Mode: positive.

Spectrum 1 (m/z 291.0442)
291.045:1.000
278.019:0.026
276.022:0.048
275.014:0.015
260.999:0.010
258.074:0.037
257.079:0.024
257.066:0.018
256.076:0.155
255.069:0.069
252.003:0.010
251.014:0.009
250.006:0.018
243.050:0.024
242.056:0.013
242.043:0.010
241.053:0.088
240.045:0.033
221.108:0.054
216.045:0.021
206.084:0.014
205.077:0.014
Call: Ion C15H13Cl2N2+, likely [M+H]+ of C15H12Cl2N2; structure open. Observed at 13.9 min.
Peaks: 291.045 = C15H13Cl2N2+ (precursor); 276.022 = C14H10Cl2N2+•; 275.014 = C14H9Cl2N2+ (CH4 lost); 260.999 = C13H7Cl2N2+ (C2H6 lost); 256.076 = C15H13ClN2+•; 255.069 = C15H12ClN2+ (HCl lost); 251.014 = C12H9Cl2N2+ (C3H4 lost); 250.006 = C12H8Cl2N2+•; 241.053 = C14H10ClN2+ (CH3Cl lost); 221.108 = C15H13N2+ (Cl2 lost); 216.045 = C12H9ClN2+•

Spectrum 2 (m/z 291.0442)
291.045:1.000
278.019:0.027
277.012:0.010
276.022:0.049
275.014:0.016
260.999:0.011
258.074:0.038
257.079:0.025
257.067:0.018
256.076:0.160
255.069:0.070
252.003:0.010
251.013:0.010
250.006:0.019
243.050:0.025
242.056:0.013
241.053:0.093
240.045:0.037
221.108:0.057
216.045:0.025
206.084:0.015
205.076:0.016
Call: Ion C15H13Cl2N2+, likely [M+H]+ of C15H12Cl2N2; structure open. Observed at 13.9 min.
Peaks: 291.045 = C15H13Cl2N2+ (precursor); 276.022 = C14H10Cl2N2+•; 275.014 = C14H9Cl2N2+ (CH4 lost); 260.999 = C13H7Cl2N2+ (C2H6 lost); 256.076 = C15H13ClN2+•; 255.069 = C15H12ClN2+ (HCl lost); 251.013 = C12H9Cl2N2+ (C3H4 lost); 250.006 = C12H8Cl2N2+•; 241.053 = C14H10ClN2+ (CH3Cl lost); 221.108 = C15H13N2+ (Cl2 lost); 216.045 = C12H9ClN2+•

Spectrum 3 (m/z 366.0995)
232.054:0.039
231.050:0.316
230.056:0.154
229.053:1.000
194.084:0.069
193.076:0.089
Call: Not annotated. Observed at 13.9 min.

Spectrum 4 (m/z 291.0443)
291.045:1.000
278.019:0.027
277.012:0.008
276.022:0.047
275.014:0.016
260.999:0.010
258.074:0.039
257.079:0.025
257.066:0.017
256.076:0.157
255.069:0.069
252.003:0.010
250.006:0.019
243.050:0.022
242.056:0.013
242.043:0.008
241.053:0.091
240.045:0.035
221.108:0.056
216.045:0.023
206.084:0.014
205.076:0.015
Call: Ion C15H13Cl2N2+, likely [M+H]+ of C15H12Cl2N2; structure open. Observed at 14.0 min.
Peaks: 291.045 = C15H13Cl2N2+ (precursor); 276.022 = C14H10Cl2N2+•; 275.014 = C14H9Cl2N2+ (CH4 lost); 260.999 = C13H7Cl2N2+ (C2H6 lost); 256.076 = C15H13ClN2+•; 255.069 = C15H12ClN2+ (HCl lost); 250.006 = C12H8Cl2N2+•; 241.053 = C14H10ClN2+ (CH3Cl lost); 221.108 = C15H13N2+ (Cl2 lost); 216.045 = C12H9ClN2+•

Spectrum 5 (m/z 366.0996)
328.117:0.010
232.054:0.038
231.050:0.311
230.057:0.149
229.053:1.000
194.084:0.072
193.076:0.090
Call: Unassigned. Observed at 14.0 min.

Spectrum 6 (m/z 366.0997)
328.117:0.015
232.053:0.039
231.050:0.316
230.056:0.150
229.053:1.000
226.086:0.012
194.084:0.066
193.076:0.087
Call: No confident match or formula. Observed at 14.0 min.

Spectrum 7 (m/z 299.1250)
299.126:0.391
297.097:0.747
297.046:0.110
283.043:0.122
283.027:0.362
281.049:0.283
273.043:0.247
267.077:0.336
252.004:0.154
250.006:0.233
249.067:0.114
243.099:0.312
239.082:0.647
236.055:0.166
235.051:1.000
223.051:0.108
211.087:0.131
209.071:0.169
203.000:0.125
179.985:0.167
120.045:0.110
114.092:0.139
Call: Fragments with one fitting formula: 114.092 C6H12NO+. Observed at 14.0 min.

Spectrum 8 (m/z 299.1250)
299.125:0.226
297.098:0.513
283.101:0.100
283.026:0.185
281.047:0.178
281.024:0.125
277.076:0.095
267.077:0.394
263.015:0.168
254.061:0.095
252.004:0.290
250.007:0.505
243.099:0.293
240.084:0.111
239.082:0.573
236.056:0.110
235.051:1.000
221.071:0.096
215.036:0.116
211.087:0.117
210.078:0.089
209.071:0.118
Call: Not annotated. Observed at 14.0 min.

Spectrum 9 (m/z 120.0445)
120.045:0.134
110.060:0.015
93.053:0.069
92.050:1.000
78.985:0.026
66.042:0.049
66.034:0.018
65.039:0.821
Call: [M+H-H2O]+ of C7H7NO2; probably 2-Aminobenzoic acid, Nc1ccccc1C(=O)O or a near isomer. Observed at 14.1 min.
Peaks: 120.045 = C7H6NO+ (precursor); 92.050 = C6H6N+ (CO lost); 65.039 = C5H5+ (C2HNO lost)
Candidates for C7H7NO2 [M+H-H2O]+, with the chance of each: 2-Aminobenzoic acid, Nc1ccccc1C(=O)O 0.47; something else 0.53

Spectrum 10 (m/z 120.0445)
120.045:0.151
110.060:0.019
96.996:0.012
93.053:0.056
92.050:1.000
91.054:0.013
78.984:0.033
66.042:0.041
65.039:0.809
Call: [M+H-H2O]+ of C7H7NO2; probably 2-Aminobenzoic acid, Nc1ccccc1C(=O)O or a near isomer. Observed at 14.1 min.
Peaks: 120.045 = C7H6NO+ (precursor); 92.050 = C6H6N+ (CO lost); 65.039 = C5H5+ (C2HNO lost)
Candidates for C7H7NO2 [M+H-H2O]+, with the chance of each: 2-Aminobenzoic acid, Nc1ccccc1C(=O)O 0.47; something else 0.53

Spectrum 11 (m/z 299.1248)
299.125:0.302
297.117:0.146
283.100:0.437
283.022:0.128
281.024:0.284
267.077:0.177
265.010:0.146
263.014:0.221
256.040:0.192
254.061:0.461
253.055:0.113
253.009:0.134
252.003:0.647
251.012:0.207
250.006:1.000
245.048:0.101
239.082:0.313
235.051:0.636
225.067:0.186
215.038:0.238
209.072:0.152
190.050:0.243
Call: Unassigned. Observed at 14.2 min.

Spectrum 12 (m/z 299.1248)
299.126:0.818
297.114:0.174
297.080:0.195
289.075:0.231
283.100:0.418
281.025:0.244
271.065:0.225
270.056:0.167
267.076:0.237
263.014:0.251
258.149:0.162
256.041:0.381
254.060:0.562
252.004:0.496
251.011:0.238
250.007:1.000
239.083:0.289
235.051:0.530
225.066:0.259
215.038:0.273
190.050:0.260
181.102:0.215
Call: Unknown. Observed at 14.2 min.

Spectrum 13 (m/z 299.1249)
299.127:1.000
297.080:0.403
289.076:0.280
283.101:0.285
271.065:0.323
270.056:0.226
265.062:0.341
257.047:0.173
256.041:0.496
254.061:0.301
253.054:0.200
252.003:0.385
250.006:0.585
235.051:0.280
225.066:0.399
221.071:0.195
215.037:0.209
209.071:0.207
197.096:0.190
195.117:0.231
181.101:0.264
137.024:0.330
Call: Unknown. Observed at 14.2 min.

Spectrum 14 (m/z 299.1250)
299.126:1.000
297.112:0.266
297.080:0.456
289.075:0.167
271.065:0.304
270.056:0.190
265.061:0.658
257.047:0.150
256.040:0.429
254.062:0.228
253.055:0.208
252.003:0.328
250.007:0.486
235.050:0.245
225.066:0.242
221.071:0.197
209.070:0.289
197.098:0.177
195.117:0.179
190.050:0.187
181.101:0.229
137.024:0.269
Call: Not annotated. Observed at 14.2 min.

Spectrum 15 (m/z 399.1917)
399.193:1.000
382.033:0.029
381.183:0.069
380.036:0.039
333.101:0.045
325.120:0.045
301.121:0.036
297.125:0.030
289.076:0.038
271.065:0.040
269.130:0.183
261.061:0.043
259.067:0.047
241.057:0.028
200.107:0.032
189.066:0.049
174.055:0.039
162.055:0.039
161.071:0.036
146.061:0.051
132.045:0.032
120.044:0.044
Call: Neutral losses: H2O to 381.183. Ranked ion formulas (unconfirmed): C22H27N2O5+, score 0.45. Observed at 14.3 min.

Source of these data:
Source: Pseudomonas aurantiaca
MS platform: maXis
Preparation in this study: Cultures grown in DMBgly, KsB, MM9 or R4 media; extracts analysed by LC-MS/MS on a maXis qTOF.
Strain: PB-St2
Data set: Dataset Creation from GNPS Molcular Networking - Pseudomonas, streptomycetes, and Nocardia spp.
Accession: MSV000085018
